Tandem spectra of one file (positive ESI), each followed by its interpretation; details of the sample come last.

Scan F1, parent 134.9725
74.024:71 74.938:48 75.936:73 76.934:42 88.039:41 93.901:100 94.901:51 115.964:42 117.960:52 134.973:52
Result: Reads as inorganic or metal-containing ion. Retention time: 0.3 min.

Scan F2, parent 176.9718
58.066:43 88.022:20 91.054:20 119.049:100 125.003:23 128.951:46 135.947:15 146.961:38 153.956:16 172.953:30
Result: Reads as inorganic or metal-containing ion. Retention time: 0.8 min.

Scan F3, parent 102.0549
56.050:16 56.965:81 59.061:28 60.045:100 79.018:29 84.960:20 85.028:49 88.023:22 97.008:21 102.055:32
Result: Ion formula C4H8NO2+; adduct and structure open. Retention time: 1.1 min.

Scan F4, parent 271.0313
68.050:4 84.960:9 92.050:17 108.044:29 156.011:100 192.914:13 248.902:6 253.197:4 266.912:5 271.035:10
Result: [M+H]+ of C9H10N4O2S2, probably sulfamethizole, Cc1nnc(NS(=O)(=O)c2ccc(N)cc2)s1. Class: Benzene and substituted derivatives. Retention time: 2.2 min.
Structure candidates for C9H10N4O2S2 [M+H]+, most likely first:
sulfamethizole, Cc1nnc(NS(=O)(=O)c2ccc(N)cc2)s1 (0.90)
none of these (0.10)
Peak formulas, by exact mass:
m/z 68.050 C4H6N+
m/z 92.050 C6H6N+ (*c1ccc(N)cc1)
m/z 108.044 C6H6NO+
m/z 156.011 C6H6NO2S+ (*S(=O)(=O)c1ccc(N)cc1)
m/z 271.035 C9H11N4O2S2+ (precursor)

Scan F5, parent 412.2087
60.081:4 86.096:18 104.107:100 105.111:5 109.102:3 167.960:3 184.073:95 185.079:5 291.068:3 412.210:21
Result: A weak lead: LPC 9:1;O, C17H34NO8P, [M+H]+. Retention time: 2.3 min.
Peak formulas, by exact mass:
m/z 86.096 C5H12N+
m/z 104.107 C5H14NO+
m/z 184.073 C5H15NO4P+
m/z 412.210 C17H35NO8P+ (precursor)

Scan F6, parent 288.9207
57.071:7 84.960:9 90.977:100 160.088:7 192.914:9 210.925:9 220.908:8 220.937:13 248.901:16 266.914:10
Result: Reads as inorganic or metal-containing ion. Retention time: 2.9 min.

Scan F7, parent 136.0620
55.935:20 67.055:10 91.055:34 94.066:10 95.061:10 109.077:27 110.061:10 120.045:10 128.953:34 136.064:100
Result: Best ion formula, uncertain: C5H6N5+. This scan alone may not settle the call. Retention time: 3.8 min.

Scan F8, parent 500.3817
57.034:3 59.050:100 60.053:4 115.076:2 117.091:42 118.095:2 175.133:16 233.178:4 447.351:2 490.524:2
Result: [M+NH4]+ of C24H50O9, probably PPG (8), CC(O)COC(C)COC(C)COC(C)COC(C)COC(C)COC(C)COC(C)CO. Class: Organooxygen compounds. Retention time: 3.9 min.
Structure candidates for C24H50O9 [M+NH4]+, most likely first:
PPG (8), CC(O)COC(C)COC(C)COC(C)COC(C)COC(C)COC(C)COC(C)CO (0.72)
CC(O)COC(C)COC(C)COC(C)COCC(C)OCC(C)OCC(C)OCC(C)O (0.06)
none of these (0.22)
Peak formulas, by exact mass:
m/z 59.050 C3H7O+
m/z 117.091 C6H13O2+
m/z 175.133 C9H19O3+

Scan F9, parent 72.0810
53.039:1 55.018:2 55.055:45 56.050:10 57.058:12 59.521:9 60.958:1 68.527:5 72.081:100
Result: C4H10N+; most likely C4H9N as [M+H]+. No structure assigned. Retention time: 4.7 min.
Peak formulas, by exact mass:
m/z 55.055 C4H7+ (loss of NH3)
m/z 56.050 C3H6N+ (loss of CH4)
m/z 72.081 C4H10N+ (precursor)

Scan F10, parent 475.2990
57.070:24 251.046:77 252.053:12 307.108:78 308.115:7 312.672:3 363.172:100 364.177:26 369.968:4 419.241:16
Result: C28H44O4P+; most likely C28H43O4P as [M+H]+. No structure assigned. Class: Organic phosphoric acids and derivatives. Retention time: 5.1 min.
Structure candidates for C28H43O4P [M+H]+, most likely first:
bis(2,4-ditert-butylphenyl) hydrogen phosphate, CC(C)(C)c1ccc(OP(=O)(O)Oc2ccc(C(C)(C)C)cc2C(C)(C)C)c(C(C)(C)C)c1 (0.30)
bis(2,6-ditert-butylphenyl) hydrogen phosphate, CC(C)(C)c1cccc(C(C)(C)C)c1OP(=O)(O)Oc1c(C(C)(C)C)cccc1C(C)(C)C (0.07)
CC(C)(C)CC(C)(C)c1ccc(OP(=O)(O)Oc2ccc(C(C)(C)CC(C)(C)C)cc2)cc1 (0.04)
bis(3,5-ditert-butylphenyl) hydrogen phosphate, CC(C)(C)c1cc(OP(=O)(O)Oc2cc(C(C)(C)C)cc(C(C)(C)C)c2)cc(C(C)(C)C)c1 (0.03)
none of these (0.56)
Peak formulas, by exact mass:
m/z 57.070 C4H9+
m/z 251.046 C12H12O4P+
m/z 307.108 C16H20O4P+
m/z 363.172 C20H28O4P+

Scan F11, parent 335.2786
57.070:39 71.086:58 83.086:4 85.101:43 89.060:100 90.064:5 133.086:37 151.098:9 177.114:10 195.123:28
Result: Tentatively 2-[2-[2-(2-decoxyethoxy)ethoxy]ethoxy]ethanol, CCCCCCCCCCOCCOCCOCCOCCO or a related isomer (C18H38O5, [M+H]+). Class: Organooxygen compounds. Retention time: 5.2 min.
Structure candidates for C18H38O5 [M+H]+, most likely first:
2-[2-[2-(2-decoxyethoxy)ethoxy]ethoxy]ethanol, CCCCCCCCCCOCCOCCOCCOCCO (0.70)
none of these (0.30)
Peak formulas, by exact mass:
m/z 57.070 C4H9+
m/z 71.086 C5H11+
m/z 83.086 C6H11+
m/z 85.101 C6H13+
m/z 151.098 C6H15O4+
m/z 195.123 C8H19O5+

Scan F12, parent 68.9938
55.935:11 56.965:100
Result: Reads as inorganic or metal-containing ion. This scan alone may not settle the call. Retention time: 5.2 min.

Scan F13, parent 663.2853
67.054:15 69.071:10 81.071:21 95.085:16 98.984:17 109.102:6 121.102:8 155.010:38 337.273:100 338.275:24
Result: Small ions: 121.102 C9H13+, 81.071 C6H9+, 69.071 C5H9+. Formula: undetermined. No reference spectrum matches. Retention time: 5.2 min.

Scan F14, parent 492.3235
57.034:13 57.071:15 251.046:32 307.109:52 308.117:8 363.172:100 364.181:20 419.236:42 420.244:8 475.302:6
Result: Tentatively bis(2,4-ditert-butylphenyl) hydrogen phosphate, CC(C)(C)c1ccc(OP(=O)(O)Oc2ccc(C(C)(C)C)cc2C(C)(C)C)c(C(C)(C)C)c1 or a related isomer (C28H43O4P, [M+NH4]+). Class: Organic phosphoric acids and derivatives. Retention time: 5.3 min.
Structure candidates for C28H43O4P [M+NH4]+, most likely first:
bis(2,4-ditert-butylphenyl) hydrogen phosphate, CC(C)(C)c1ccc(OP(=O)(O)Oc2ccc(C(C)(C)C)cc2C(C)(C)C)c(C(C)(C)C)c1 (0.50)
bis(2,6-ditert-butylphenyl) hydrogen phosphate, CC(C)(C)c1cccc(C(C)(C)C)c1OP(=O)(O)Oc1c(C(C)(C)C)cccc1C(C)(C)C (0.04)
bis(3,5-ditert-butylphenyl) hydrogen phosphate, CC(C)(C)c1cc(OP(=O)(O)Oc2cc(C(C)(C)C)cc(C(C)(C)C)c2)cc(C(C)(C)C)c1 (0.03)
none of these (0.43)
Peak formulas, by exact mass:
m/z 57.034 C3H5O+
m/z 57.071 C4H9+
m/z 251.046 C12H12O4P+
m/z 307.109 C16H20O4P+
m/z 363.172 C20H28O4P+
m/z 419.236 C24H36O4P+ (loss of C4H11N)
m/z 475.302 C28H44O4P+ (loss of NH3)

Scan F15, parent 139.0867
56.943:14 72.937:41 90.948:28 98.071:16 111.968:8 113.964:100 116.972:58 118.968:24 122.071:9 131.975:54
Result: Best ion formula, uncertain: C7H11N2O+. The call may need more than this one scan. Much of the strong signal is not assigned to this ion. Retention time: 5.4 min.

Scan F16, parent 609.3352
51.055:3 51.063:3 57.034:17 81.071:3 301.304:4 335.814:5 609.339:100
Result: [M+Na]+ of C34H50O8, probably Cc1cc(CCC(=O)OCCOCCOCCOC(=O)CCc2cc(C)c(O)c(C(C)(C)C)c2)cc(C(C)(C)C)c1O. Class: Benzene and substituted derivatives. Another ion of the same compound would help confirm this. Retention time: 5.5 min.
Peak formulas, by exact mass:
m/z 57.034 C3H5O+
m/z 81.071 C6H9+
m/z 609.339 C34H50NaO8+ (precursor)

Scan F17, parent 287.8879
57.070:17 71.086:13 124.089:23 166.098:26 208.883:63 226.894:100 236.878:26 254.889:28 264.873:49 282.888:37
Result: Reads as inorganic or metal-containing ion. Retention time: 5.5 min.

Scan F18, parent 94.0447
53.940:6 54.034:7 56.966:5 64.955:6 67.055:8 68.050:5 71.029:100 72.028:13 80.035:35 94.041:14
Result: Formula: undetermined. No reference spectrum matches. Retention time: 8.1 min.

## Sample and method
Instrument: Q-Exactive
Run type: blank
Project: Mouse Fecal Metabolites
MassIVE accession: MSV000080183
